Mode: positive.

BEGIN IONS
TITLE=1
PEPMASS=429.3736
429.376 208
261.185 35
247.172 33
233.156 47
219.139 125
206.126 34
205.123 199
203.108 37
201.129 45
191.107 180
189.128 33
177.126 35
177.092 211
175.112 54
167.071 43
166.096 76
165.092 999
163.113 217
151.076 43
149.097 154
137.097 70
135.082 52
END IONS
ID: Likely formula C29H48O2 ([M+H]+, ion C29H49O2+). Likely class: Prenol lipids. (p = 0.72). RT 638 s.
Candidates for C29H48O2 [M+H]+, with the chance of each: C=C(C)CCCC(C)CCCC(C)CCCC1(C)CCc2c(C)c(O)c(C)c(C)c2O1, p=30%; C=C(C)C(CCC(C)CCCC(C)C)CCC1(C)CCc2c(C)c(O)c(C)c(C)c2O1, p=3%; not listed, p=67%
Assigned peaks: m/z 429.376 C29H49O2+ (precursor); m/z 233.156 C15H21O2+; m/z 219.139 C14H19O2+; m/z 205.123 C13H17O2+; m/z 201.129 C14H17O+; m/z 191.107 C12H15O2+; m/z 177.092 C11H13O2+; m/z 175.112 C12H15O+; m/z 165.092 C10H13O2+; m/z 163.113 C11H15O+; m/z 151.076 C9H11O2+; m/z 149.097 C10H13O+; m/z 137.097 C9H13O+; m/z 135.082 C9H11O+

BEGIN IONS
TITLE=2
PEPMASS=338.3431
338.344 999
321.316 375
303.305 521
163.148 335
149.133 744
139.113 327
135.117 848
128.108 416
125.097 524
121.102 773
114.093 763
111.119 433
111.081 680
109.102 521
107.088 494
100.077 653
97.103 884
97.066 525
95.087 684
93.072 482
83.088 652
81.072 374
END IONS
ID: Tentatively the lipid FA 22:1 amide (C22H43NO, [M+H]+). (p = 0.51). RT 584 s.
Assigned peaks: m/z 338.344 C22H44NO+ (precursor); m/z 321.316 C22H41O+; m/z 303.305 C22H39+; m/z 163.148 C12H19+; m/z 149.133 C11H17+; m/z 139.113 C9H15O+; m/z 135.117 C10H15+; m/z 128.108 C7H14NO+; m/z 125.097 C8H13O+; m/z 121.102 C9H13+; m/z 114.093 C6H12NO+; m/z 111.081 C7H11O+; m/z 109.102 C8H13+; m/z 100.077 C5H10NO+; m/z 97.103 C7H13+; m/z 95.087 C7H11+

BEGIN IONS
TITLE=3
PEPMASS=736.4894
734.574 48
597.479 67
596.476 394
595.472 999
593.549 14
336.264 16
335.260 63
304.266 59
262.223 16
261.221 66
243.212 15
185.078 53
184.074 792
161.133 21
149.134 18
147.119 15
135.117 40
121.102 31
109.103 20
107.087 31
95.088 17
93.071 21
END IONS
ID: Ion formula C41H71NO8P+; adduct and structure open. (p = 1.00). RT 583 s.
Assigned peaks: m/z 335.260 C21H35O3+; m/z 304.266 C20H34NO+; m/z 261.221 C18H29O+; m/z 184.074 C5H15NO4P+

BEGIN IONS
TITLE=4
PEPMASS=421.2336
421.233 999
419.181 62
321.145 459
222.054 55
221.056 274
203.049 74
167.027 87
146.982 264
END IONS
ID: [M+Na]+ of C18H39O7P, probably Tri(butoxyethyl)phosphate, CCCCOCCOP(=O)(OCCOCCCC)OCCOCCCC. Likely class: Organic phosphoric acids and derivatives. (p = 0.87). RT 438 s.
Candidates for C18H39O7P [M+Na]+, with the chance of each: Tri(butoxyethyl)phosphate, CCCCOCCOP(=O)(OCCOCCCC)OCCOCCCC, p=87%; not listed, p=13%
Assigned peaks: m/z 421.233 C18H39NaO7P+ (precursor); m/z 321.145 C12H27NaO6P+; m/z 221.056 C6H15NaO5P+; m/z 146.982 C2H5NaO4P+

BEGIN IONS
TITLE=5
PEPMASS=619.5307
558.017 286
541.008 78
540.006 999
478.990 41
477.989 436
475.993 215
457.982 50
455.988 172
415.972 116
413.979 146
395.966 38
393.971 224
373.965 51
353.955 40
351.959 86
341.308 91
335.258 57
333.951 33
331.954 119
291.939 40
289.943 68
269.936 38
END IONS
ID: Ion formula probably C39H71O5+. Much of the strong signal is not assigned to this ion. RT 643 s.

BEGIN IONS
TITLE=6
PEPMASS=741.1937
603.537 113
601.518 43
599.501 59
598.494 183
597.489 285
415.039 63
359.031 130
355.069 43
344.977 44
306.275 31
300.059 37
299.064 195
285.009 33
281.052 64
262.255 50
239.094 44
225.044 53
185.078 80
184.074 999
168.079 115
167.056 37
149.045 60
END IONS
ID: Likely siloxane background ion. A better scan would help confirm this. (p = 0.93). RT 630 s.

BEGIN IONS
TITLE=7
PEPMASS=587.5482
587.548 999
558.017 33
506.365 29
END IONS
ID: Ion formula C36H72N2NaO2+; adduct and structure open. Another ion of the same compound would help confirm this. RT 540 s.

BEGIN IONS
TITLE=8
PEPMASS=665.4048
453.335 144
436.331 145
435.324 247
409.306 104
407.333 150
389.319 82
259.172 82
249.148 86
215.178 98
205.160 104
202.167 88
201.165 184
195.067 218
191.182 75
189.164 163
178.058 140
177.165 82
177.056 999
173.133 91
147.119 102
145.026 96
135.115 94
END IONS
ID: [M+H]+ of C40H56O8; a weak lead is 3-O-trans-Feruloyleuscaphic acid, COc1cc(C=CC(=O)OC2C(O)CC3(C)C(CCC4(C)C3CC=C3C5C(C(=O)O)(CCC(C)C5(C)O)CCC34C)C2(C)C)ccc1O or something close to it. (p = 0.52). RT 439 s.
Candidates for C40H56O8 [M+H]+, with the chance of each: 3-O-trans-Feruloyleuscaphic acid, COc1cc(C=CC(=O)OC2C(O)CC3(C)C(CCC4(C)C3CC=C3C5C(C(=O)O)(CCC(C)C5(C)O)CCC34C)C2(C)C)ccc1O, p=14%; COc1cc(C=CC(=O)OCC2(C)C(O)CCC3(C)C2CCC2(C)C3CC=C3C4C(C(=O)O)(CCC(C)C4(C)O)CCC32C)ccc1O, p=13%; not listed, p=73%
Assigned peaks: m/z 407.333 C29H43O+; m/z 259.172 C17H23O2+; m/z 205.160 C14H21O+; m/z 201.165 C15H21+; m/z 195.067 C10H11O4+; m/z 191.182 C14H23+; m/z 189.164 C14H21+; m/z 177.165 C13H21+; m/z 177.056 C10H9O3+; m/z 173.133 C13H17+

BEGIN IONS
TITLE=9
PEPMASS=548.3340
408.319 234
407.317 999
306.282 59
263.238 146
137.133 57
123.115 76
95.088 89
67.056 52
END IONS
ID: Ion formula probably C27H51NO8P+. (p = 0.81). RT 450 s.
Assigned peaks: m/z 407.317 C25H43O4+; m/z 306.282 C20H36NO+; m/z 263.238 C18H31O+; m/z 137.133 C10H17+

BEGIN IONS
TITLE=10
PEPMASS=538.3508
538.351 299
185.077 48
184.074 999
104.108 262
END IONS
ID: Likely formula C26H52NO8P ([M+H]+, ion C26H53NO8P+). (p = 0.94). RT 354 s.
Assigned peaks: m/z 538.351 C26H53NO8P+ (precursor); m/z 184.074 C5H15NO4P+; m/z 104.108 C5H14NO+

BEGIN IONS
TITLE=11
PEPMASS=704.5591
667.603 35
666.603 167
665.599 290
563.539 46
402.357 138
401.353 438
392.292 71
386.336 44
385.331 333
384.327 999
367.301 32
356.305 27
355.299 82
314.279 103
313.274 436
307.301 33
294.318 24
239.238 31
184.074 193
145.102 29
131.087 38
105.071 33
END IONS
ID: Probably PE O-34:1, C39H78NO7P, as [M+H]+. (p = 0.76). RT 575 s.
Assigned peaks: m/z 563.539 C37H71O3+; m/z 392.292 C20H43NO4P+; m/z 384.327 C26H42NO+; m/z 355.299 C25H39O+; m/z 313.274 C19H37O3+; m/z 184.074 C5H15NO4P+

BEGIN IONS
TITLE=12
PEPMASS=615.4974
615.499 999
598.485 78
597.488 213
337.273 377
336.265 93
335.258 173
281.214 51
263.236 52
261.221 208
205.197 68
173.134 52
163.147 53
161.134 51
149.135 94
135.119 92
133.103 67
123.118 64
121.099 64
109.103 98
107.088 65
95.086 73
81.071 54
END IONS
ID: Ion formula C39H67O5+; adduct and structure open. (p = 1.00). RT 626 s.
Assigned peaks: m/z 615.499 C39H67O5+ (precursor); m/z 597.488 C39H65O4+; m/z 335.258 C21H35O3+; m/z 281.214 C17H29O3+; m/z 261.221 C18H29O+; m/z 205.197 C15H25+; m/z 173.134 C13H17+; m/z 161.134 C12H17+; m/z 123.118 C9H15+; m/z 109.103 C8H13+; m/z 95.086 C7H11+; m/z 81.071 C6H9+

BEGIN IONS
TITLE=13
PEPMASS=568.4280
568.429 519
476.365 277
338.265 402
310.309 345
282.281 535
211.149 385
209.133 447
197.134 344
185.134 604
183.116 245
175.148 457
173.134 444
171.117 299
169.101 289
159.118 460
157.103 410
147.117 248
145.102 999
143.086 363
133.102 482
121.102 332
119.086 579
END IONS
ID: Low-mass fragments fit 173.134 C13H17+, 159.118 C12H15+, 157.103 C12H13+, 147.117 C11H15+, 145.102 C11H13+, 143.086 C11H11+, 133.102 C10H13+, 121.102 C9H13+, 119.086 C9H11+. No formula scored well. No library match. RT 580 s.

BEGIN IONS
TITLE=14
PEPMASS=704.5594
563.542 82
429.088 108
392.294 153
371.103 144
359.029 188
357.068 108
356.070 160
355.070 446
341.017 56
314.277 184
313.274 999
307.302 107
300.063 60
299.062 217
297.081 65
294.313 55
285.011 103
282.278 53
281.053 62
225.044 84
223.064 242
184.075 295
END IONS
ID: Ion formula C39H79NO7P+; adduct and structure open. RT 601 s.

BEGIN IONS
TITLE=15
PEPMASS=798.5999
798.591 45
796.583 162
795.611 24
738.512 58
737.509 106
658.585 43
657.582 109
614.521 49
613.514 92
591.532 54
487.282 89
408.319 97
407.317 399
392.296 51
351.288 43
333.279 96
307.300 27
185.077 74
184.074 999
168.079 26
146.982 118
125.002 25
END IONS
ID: Ion formula probably C45H85NO8P+. (p = 0.86). RT 593 s.
Assigned peaks: m/z 657.582 C43H77O4+; m/z 487.282 C25H44O7P+; m/z 407.317 C25H43O4+; m/z 333.279 C22H37O2+; m/z 184.074 C5H15NO4P+

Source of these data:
Source given for the study: food metagenome
MS platform: maXis
Preparation in this study: Standard ethanol extraction of food; C18 reversed-phase UHPLC; Bruker maXis Impact qTOF, positive polarity LC-MS/MS.
Method: C18 UHPLC, positive mode, maXis Impact
Material: strawberry
Extract: ethanol
Title: GFOP - Food - plate25 complex mixed
